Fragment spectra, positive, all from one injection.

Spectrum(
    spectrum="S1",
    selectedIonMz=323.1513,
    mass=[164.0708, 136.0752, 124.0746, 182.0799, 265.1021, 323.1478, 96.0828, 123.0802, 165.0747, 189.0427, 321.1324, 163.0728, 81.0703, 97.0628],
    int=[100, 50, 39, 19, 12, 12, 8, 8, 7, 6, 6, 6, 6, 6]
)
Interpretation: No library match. No formula scored well. Fragments with one fitting formula: 81.0703 C6H9+. Retention time: 219 s.

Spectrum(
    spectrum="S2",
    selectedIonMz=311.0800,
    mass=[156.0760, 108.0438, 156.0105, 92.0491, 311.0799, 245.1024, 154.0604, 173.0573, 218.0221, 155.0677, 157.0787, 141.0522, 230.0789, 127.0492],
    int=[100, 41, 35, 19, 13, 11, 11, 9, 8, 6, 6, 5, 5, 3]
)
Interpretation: Likely Sulfadimethoxine, COc1cc(NS(=O)(=O)c2ccc(N)cc2)nc(OC)n1 (C12H14N4O4S, [M+H]+). Retention time: 261 s.
Peak assignments: 92.0491 C6H6N+; 108.0438 C6H6NO+; 154.0604 C6H8N3O2+; 156.0105 C6H6NO2S+; 156.0760 C6H10N3O2+; 173.0573 C6H9N2O4+; 218.0221 C6H8N3O4S+ loss of C6H7N; 245.1024 C12H13N4O2+ loss of H2O2S; 311.0799 C12H15N4O4S+ precursor
Structure candidates for C12H14N4O4S [M+H]+, most likely first: Sulfadimethoxine, COc1cc(NS(=O)(=O)c2ccc(N)cc2)nc(OC)n1 79%; sulphamoprine, COc1cc(OC)nc(NS(=O)(=O)c2ccc(N)cc2)n1 9%; Sulfadoxine, COc1ncnc(NS(=O)(=O)c2ccc(N)cc2)c1OC 5%; other 7%

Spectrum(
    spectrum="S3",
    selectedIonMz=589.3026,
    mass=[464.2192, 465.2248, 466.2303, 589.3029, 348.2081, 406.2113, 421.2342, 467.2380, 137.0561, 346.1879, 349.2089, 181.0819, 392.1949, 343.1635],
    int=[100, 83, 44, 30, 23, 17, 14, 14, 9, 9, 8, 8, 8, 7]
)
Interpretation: Likely formula C33H40N4O6 ([M+H]+, ion C33H41N4O6+). Retention time: 307 s.
Peak assignments: 348.2081 C22H26N3O+; 392.1949 C23H26N3O3+; 406.2113 C24H28N3O3+; 465.2248 C28H33O6+; 466.2303 C26H32N3O5+; 467.2380 C28H35O6+
Structure candidates for C33H40N4O6 [M+H]+, most likely first: CC=C1C(=CC2=NC(=Cc3[nH]c(CC4NC(=O)C(CC)=C4C)c(C)c3CCC(=O)O)C(CCC(=O)O)=C2C)NC(=O)C1C (in silico) 13%; other 87%

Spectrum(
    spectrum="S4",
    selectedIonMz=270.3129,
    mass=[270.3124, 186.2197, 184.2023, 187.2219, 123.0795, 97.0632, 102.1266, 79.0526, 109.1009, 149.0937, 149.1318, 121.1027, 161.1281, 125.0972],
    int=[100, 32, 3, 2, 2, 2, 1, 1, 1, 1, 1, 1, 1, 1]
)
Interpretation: Composition C18H40N+; not identified further. Likely class: Organonitrogen compounds. A better scan would help confirm this. Retention time: 399 s.
Peak assignments: 102.1266 C6H16N+; 186.2197 C12H28N+ loss of C6H12; 270.3124 C18H40N+ precursor

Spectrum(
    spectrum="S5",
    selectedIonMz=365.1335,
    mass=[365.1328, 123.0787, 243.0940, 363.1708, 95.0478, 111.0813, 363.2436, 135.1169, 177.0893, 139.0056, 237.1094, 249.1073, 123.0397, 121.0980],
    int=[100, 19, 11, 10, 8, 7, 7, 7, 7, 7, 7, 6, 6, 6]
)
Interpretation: Best ion formula, uncertain: C20H22NaO5+. A better scan would help confirm this. Retention time: 429 s.

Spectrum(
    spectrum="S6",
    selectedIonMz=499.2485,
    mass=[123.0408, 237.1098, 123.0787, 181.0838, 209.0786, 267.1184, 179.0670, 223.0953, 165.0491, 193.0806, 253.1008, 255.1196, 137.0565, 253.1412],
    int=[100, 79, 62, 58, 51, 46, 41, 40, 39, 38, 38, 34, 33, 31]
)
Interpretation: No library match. No formula scored well. Retention time: 478 s.

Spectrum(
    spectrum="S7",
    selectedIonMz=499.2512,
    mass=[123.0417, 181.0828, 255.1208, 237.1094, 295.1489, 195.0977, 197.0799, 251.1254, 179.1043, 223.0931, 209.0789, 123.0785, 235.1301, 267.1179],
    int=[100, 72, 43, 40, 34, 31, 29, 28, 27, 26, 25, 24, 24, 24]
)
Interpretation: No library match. Candidate ion formulas, none certain: C23H40NaO10+ (score 0.13, explains 100%). Retention time: 571 s.

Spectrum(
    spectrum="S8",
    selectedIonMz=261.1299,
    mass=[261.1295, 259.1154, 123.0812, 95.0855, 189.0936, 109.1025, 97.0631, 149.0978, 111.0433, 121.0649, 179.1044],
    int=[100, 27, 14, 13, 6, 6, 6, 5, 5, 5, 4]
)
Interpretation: Best ion formula, uncertain: C19H17O+. A better scan would help confirm this. Retention time: 571 s.

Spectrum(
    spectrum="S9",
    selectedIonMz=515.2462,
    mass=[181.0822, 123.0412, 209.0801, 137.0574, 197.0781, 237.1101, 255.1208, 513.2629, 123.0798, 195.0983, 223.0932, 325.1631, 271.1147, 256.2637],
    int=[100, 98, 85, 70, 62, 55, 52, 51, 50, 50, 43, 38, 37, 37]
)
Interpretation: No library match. No formula scored well. Retention time: 581 s.

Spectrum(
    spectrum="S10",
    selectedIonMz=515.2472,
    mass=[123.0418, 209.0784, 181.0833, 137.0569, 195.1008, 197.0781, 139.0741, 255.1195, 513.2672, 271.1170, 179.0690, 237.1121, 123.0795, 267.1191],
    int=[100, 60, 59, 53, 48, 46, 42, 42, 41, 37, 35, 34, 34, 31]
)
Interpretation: Best ion formula, uncertain: C21H35N6O9+. The call may need more than this one scan. Retention time: 584 s.

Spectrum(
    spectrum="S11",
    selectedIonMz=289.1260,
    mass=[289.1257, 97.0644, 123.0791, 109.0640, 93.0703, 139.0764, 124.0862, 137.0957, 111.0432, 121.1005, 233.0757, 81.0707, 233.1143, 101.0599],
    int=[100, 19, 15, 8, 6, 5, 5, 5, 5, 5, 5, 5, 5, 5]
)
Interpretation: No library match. No formula scored well. Losses from the precursor: C6H12O6 to 109.0640. Fragments with one fitting formula: 93.0703 C7H9+, 81.0707 C6H9+. Retention time: 586 s.

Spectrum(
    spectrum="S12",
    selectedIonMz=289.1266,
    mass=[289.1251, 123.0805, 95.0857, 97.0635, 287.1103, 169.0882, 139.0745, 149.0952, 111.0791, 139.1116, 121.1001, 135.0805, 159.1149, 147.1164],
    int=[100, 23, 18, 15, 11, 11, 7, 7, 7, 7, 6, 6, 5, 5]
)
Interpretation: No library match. Candidate ion formulas, none certain: C11H22NaO7+ (score 0.11, explains 86%). Retention time: 587 s.

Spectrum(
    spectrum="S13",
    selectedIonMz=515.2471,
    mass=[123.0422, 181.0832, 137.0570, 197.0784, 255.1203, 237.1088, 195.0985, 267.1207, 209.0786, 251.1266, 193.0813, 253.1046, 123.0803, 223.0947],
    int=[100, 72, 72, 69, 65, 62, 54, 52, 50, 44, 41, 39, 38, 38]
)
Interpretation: Best ion formula, uncertain: C21H35N6O9+. The call may need more than this one scan. Retention time: 591 s.

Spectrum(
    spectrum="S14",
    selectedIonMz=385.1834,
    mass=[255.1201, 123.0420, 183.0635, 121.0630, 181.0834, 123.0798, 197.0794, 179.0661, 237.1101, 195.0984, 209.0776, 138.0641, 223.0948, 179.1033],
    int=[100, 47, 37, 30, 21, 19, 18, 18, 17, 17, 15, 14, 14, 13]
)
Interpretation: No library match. Candidate ion formulas, none certain: C17H30NaO8+ (score 0.09, explains 93%). Retention time: 594 s.

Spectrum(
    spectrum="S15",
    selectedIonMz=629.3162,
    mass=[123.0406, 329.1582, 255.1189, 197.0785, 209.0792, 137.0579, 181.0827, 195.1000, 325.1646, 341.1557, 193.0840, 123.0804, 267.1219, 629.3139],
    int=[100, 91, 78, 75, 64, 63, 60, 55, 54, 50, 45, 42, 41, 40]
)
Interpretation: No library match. Candidate ion formulas, none certain: C29H50NaO13+ (score 0.09, explains 96%). Retention time: 599 s.

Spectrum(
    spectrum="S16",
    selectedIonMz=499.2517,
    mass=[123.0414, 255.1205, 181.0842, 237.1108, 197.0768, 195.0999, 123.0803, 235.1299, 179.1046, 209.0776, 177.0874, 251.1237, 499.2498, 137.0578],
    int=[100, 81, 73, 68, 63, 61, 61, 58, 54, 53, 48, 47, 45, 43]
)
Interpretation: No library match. Candidate ion formulas, none certain: C23H40NaO10+ (score 0.13, explains 100%). Retention time: 602 s.

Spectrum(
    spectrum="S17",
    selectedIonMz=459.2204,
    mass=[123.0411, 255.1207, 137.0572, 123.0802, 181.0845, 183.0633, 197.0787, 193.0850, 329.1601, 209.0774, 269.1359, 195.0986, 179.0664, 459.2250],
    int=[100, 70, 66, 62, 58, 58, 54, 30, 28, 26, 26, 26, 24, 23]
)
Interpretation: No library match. No formula scored well. Retention time: 605 s.

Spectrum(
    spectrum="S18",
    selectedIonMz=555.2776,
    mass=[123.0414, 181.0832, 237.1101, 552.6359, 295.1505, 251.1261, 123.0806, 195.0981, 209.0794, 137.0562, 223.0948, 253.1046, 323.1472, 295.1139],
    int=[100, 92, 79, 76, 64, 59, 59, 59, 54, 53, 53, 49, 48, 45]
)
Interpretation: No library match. Candidate ion formulas, none certain: C26H44NaO11+ (score 0.10, explains 90%). Retention time: 607 s.

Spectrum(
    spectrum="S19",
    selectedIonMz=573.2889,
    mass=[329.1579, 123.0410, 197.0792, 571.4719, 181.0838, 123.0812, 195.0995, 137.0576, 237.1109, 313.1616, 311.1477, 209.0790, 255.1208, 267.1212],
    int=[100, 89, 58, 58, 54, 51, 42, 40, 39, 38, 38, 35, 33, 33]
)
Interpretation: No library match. Candidate ion formulas, none certain: C26H46NaO12+ (score 0.10, explains 94%). Retention time: 609 s.

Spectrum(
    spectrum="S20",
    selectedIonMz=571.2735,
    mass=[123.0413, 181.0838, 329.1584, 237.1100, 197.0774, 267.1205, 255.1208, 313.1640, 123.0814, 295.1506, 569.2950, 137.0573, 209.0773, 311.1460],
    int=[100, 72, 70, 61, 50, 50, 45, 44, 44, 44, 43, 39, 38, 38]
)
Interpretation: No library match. Candidate ion formulas, none certain: C26H44NaO12+ (score 0.10, explains 95%). Retention time: 612 s.

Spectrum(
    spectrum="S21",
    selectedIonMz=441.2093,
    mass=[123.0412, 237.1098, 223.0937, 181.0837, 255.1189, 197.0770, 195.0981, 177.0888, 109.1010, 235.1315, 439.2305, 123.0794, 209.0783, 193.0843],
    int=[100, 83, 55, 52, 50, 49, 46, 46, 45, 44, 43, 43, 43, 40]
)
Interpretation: Best ion formula, uncertain: C20H34NaO9+. A better scan would help confirm this. Retention time: 615 s.
Peak assignments: 109.1010 C8H13+

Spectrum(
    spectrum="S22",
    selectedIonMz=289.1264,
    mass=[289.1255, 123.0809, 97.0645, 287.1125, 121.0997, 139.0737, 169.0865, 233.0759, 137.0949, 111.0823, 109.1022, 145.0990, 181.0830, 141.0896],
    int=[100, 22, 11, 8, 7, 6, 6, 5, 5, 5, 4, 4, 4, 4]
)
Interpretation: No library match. Candidate ion formulas, none certain: C11H22NaO7+ (score 0.15, explains 82%). Fragments with one fitting formula: 109.1022 C8H13+. Retention time: 620 s.

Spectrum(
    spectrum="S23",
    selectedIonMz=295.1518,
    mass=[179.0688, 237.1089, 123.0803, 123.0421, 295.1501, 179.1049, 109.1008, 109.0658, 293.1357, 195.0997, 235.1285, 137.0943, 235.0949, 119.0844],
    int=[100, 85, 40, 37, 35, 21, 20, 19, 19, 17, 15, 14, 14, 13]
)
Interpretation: Best ion formula, uncertain: C16H23O5+. The call may need more than this one scan. Retention time: 621 s.
Peak assignments: 109.0658 C7H9O+; 109.1008 C8H13+; 119.0844 C9H11+; 179.1049 C11H15O2+; 235.0949 C13H15O4+ loss of C3H8O

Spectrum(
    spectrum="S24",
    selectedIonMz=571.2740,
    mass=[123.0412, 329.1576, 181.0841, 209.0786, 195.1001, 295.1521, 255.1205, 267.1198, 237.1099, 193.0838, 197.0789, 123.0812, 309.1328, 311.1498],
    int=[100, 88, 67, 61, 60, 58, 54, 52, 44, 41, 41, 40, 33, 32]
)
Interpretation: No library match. Candidate ion formulas, none certain: C26H44NaO12+ (score 0.09, explains 96%). Retention time: 624 s.

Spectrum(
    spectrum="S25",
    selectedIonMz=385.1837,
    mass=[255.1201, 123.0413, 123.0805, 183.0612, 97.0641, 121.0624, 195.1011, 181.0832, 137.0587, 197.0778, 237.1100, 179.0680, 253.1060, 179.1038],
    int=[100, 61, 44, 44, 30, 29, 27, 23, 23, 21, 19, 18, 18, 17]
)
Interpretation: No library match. Candidate ion formulas, none certain: C17H30NaO8+ (score 0.09, explains 97%). Retention time: 625 s.

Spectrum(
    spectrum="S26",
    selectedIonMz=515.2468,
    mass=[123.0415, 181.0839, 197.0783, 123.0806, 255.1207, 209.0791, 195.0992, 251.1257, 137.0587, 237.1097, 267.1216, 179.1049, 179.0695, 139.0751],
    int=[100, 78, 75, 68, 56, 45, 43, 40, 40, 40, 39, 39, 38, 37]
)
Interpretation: Best ion formula, uncertain: C21H35N6O9+. The call may need more than this one scan. Retention time: 625 s.
Peak assignments: 139.0751 C8H11O2+

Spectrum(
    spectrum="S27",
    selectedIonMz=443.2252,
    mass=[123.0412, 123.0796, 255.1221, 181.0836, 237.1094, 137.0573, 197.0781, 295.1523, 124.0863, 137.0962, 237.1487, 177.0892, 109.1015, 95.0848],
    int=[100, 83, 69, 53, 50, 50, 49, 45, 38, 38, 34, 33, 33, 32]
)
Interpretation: Best ion formula, uncertain: C20H36NaO9+. A better scan would help confirm this. Retention time: 628 s.
Peak assignments: 109.1015 C8H13+; 137.0962 C9H13O+; 237.1487 C14H21O3+

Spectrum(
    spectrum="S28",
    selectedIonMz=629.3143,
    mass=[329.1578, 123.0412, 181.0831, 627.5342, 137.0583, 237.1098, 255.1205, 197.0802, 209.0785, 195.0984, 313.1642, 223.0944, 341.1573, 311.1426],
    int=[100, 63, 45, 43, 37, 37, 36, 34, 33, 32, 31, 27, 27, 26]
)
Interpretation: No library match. Candidate ion formulas, none certain: C29H50NaO13+ (score 0.09, explains 94%). Retention time: 630 s.

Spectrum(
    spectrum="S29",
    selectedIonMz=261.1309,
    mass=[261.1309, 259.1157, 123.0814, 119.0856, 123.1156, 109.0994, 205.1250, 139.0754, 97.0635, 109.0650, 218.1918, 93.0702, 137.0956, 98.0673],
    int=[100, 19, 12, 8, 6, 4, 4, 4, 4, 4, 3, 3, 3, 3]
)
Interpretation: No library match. Candidate ion formulas, none certain: C12H21O6+ (score 0.15, explains 72%). Fragments with one fitting formula: 93.0702 C7H9+. Retention time: 636 s.

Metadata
Source: Homo sapiens
Instrument: maXis
Study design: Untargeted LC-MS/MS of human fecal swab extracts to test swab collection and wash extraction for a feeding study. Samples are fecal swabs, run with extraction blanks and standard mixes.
Material: feces (swab extract)
Extract: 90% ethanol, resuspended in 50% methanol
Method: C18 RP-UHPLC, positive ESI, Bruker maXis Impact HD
Title: feeding study
